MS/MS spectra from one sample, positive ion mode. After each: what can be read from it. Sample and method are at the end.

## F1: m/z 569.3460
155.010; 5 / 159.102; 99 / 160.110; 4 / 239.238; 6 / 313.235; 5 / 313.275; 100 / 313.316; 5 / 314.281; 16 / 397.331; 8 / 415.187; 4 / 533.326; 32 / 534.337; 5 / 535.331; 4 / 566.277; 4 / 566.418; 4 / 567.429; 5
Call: C27H54O10P+; most likely C27H53O10P as [M+H]+. No structure assigned. Class: Glycerophospholipids. It comes off at 9.3 min.
Annotated peaks: 533.326 C27H50O8P+ loss of 2 H2O; 397.331 C24H45O4+ loss of C3H9O6P; 313.275 C19H37O3+; 239.238 C16H31O+; 159.102 C8H15O3+; 155.010 C3H8O5P+

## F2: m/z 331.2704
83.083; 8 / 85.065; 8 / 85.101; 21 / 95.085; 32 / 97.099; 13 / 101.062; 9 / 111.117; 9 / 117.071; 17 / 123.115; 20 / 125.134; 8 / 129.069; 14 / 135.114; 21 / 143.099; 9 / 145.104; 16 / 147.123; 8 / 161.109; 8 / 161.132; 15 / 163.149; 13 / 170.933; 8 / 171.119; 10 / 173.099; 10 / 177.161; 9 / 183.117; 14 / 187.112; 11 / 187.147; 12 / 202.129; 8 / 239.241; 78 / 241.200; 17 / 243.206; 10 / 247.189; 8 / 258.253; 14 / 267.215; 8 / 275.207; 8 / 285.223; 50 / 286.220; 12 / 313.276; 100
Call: Fragments with one fitting formula: 163.149 C12H19+, 147.123 C5H15N4O+, 125.134 C9H17+, 117.071 C9H9+, 111.117 C8H15+, 85.101 C6H13+. It comes off at 9.5 min.

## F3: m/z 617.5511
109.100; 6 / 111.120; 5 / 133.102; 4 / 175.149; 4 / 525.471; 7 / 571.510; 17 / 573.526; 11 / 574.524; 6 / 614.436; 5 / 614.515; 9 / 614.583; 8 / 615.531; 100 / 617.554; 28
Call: Losses from the precursor: C2H6O to 571.510. Tentative formulas, best first: C40H73O4+ (score 0.61, explains 55%). Top candidate: [M+H]+ of C40H72O4. If C40H73O4+: peaks explained: 573.526 C38H69O3+, 571.510 C38H67O3+, 175.149 C13H19+, 133.102 C10H13+, 109.100 C8H13+. It comes off at 13.4 min.

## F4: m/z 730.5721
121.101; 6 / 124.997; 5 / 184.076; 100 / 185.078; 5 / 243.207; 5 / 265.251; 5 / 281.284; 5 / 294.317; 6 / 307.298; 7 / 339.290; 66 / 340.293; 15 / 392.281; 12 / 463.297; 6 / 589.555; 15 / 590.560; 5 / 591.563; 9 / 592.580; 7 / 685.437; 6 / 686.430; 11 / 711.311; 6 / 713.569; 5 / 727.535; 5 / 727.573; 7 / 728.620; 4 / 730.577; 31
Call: Ion formula probably C41H81NO7P+. Class: Glycerophospholipids. It comes off at 12.5 min.
Annotated peaks: 730.577 C41H81NO7P+ (precursor); 589.555 C39H73O3+ loss of C2H8NO4P; 392.281 C23H38NO4+; 339.290 C21H39O3+; 307.298 C21H39O+; 294.317 C20H40N+; 281.284 C19H37O+; 184.076 C12H10NO+; 121.101 C9H13+

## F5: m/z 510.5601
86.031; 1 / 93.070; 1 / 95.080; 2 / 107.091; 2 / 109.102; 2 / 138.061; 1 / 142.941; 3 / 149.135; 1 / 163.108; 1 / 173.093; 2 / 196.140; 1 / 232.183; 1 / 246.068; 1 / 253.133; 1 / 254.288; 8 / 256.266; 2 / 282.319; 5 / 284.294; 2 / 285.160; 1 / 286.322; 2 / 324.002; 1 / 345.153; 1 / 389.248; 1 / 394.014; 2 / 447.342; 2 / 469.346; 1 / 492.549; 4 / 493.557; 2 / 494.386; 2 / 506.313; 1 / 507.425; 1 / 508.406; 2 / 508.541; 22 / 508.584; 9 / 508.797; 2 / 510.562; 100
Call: Ion formula probably C34H72NO+. A better scan would help confirm this. It comes off at 11.6 min.

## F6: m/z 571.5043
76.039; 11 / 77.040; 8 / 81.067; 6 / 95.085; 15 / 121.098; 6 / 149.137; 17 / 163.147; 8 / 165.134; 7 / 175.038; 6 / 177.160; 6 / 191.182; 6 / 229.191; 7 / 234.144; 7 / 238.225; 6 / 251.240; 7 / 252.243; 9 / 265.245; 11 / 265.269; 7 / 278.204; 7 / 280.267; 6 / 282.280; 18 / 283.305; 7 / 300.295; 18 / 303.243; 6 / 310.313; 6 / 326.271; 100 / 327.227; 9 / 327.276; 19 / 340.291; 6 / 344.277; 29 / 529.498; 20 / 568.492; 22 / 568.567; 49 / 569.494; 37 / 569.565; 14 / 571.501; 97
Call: Fragments with one fitting formula: 77.040 C6H5+, 76.039 C2H6NO2+. It comes off at 13.7 min.

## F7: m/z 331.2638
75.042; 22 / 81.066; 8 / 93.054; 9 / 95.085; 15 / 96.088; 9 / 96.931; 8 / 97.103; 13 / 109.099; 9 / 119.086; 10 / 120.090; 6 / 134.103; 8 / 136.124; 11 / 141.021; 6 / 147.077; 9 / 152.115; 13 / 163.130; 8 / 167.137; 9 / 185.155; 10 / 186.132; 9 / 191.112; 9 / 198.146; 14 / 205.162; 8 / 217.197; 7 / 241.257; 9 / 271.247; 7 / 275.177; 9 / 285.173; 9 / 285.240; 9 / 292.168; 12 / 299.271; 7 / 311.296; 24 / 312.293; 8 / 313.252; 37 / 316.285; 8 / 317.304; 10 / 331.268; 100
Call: Losses from the precursor: H2O to 313.252. Fragments with one fitting formula: 119.086 C9H11+, 93.054 C3H9O3+. It comes off at 10.2 min.

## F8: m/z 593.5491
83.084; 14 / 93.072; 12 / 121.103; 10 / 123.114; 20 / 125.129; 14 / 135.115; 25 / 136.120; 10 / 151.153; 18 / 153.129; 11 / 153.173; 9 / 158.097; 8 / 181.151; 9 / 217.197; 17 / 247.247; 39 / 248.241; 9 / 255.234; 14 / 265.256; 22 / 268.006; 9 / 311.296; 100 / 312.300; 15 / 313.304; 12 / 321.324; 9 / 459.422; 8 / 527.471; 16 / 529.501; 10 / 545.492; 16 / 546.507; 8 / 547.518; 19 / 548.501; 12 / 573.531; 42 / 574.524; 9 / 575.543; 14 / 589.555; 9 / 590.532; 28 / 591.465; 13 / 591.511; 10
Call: Ion formula probably C38H73O4+. It comes off at 13.2 min.

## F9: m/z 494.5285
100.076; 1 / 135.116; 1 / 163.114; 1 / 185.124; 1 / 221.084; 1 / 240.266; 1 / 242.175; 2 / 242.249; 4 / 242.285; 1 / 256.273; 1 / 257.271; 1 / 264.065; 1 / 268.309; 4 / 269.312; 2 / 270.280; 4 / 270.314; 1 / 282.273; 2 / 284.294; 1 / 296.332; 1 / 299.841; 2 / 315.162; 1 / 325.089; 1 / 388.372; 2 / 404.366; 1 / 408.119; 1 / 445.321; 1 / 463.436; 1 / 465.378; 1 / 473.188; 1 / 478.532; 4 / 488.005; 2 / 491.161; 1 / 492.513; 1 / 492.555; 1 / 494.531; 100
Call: Tentative formulas, best first: C33H68NO+ (score 0.34, explains 39%). It comes off at 13.2 min.

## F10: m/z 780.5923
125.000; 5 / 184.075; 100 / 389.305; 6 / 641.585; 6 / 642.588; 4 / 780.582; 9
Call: Ion formula probably C45H83NO7P+. This spectrum alone may not be enough to confirm it. It comes off at 11.9 min.
Annotated peaks: 389.305 C25H41O3+; 125.000 C2H6O4P+

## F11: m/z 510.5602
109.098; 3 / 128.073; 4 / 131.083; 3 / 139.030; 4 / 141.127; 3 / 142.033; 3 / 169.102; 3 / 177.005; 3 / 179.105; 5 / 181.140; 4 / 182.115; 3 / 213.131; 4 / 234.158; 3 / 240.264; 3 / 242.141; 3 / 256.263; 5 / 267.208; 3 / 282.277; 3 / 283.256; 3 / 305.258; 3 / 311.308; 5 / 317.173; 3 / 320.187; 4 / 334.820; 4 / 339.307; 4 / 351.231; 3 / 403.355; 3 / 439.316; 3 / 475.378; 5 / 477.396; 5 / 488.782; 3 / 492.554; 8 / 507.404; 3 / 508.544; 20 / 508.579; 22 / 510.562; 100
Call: Ion formula probably C34H72NO+. A better scan would help confirm this. It comes off at 11.2 min.

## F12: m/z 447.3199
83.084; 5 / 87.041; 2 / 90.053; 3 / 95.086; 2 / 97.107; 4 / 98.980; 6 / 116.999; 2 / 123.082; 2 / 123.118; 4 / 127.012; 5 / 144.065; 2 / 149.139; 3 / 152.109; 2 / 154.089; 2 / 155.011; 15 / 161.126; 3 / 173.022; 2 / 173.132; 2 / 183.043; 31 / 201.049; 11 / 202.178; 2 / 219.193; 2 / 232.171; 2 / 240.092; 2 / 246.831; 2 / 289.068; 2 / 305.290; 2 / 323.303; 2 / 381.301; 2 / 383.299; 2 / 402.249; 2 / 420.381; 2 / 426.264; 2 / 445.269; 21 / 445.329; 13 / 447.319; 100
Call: Fragments with one fitting formula: 152.109 C9H14NO+, 149.139 C5H17N4O+, 123.118 C9H15+, 123.082 C8H11O+, 95.086 C7H11+. It comes off at 9.7 min.

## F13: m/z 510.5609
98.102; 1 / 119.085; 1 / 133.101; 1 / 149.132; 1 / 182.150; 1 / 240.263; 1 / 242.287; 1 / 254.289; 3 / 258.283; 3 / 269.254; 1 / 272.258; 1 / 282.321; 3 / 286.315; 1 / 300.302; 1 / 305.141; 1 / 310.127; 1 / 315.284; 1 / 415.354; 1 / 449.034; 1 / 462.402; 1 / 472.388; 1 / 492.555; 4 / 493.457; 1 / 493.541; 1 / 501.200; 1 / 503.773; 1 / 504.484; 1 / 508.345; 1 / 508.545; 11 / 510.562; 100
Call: Ion formula probably C34H72NO+. It comes off at 12.8 min.

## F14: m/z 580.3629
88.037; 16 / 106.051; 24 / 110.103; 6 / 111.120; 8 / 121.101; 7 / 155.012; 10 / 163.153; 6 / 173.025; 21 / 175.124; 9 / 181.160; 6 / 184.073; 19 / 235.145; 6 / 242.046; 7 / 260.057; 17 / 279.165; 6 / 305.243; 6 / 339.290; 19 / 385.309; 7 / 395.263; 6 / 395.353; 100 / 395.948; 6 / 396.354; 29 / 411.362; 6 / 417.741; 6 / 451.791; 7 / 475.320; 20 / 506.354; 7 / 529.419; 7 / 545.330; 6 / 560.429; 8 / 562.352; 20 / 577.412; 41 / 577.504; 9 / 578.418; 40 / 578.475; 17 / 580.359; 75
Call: Probably LPS 22:1, C28H54NO9P, as [M+H]+. It comes off at 9.4 min.
Annotated peaks: 580.359 C28H55NO9P+ (precursor); 562.352 C28H53NO8P+ loss of H2O; 545.330 C28H50O8P+ loss of H2O + NH3; 475.320 C25H48O6P+ loss of C3H7NO3; 395.353 C25H47O3+ loss of C3H8NO6P; 385.309 C26H41O2+ loss of C2H14NO7P; 339.290 C21H39O3+; 235.145 C11H24O3P+; 184.073 C5H15NO4P+; 181.160 C12H21O+; 121.101 C9H13+; 106.051 C3H8NO3+

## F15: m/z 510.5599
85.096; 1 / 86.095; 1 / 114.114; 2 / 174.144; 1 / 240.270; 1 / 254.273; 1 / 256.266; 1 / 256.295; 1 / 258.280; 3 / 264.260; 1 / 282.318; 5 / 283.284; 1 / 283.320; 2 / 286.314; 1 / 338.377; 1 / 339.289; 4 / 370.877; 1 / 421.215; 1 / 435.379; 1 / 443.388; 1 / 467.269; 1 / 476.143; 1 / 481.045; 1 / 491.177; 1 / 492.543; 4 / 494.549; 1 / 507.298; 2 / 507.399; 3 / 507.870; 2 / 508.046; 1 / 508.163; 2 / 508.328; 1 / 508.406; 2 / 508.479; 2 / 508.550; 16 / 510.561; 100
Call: Fragments with one fitting formula: 86.095 C5H12N+. Tentative formulas, best first: C34H72NO+ (score 0.09, explains 26%). It comes off at 12.2 min.

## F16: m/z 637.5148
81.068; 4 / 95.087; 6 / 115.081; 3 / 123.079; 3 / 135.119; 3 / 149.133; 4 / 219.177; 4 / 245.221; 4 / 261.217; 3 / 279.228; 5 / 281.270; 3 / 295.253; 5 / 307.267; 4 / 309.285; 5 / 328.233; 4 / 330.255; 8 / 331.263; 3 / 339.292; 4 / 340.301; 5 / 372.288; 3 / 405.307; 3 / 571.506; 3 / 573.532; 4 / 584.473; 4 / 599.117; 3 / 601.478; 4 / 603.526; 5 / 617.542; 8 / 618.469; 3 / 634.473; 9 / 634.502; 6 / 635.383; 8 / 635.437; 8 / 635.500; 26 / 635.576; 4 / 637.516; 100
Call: Losses from the precursor: H2S to 603.526. Fragments with one fitting formula: 149.133 C11H17+, 95.087 C7H11+. It comes off at 11.3 min.

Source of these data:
Sample origin: Mus musculus
Instrument: maXis
Preparation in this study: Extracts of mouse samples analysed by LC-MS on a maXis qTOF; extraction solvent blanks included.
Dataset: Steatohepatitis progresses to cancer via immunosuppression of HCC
Keywords: HCC, NAFLD, NASH
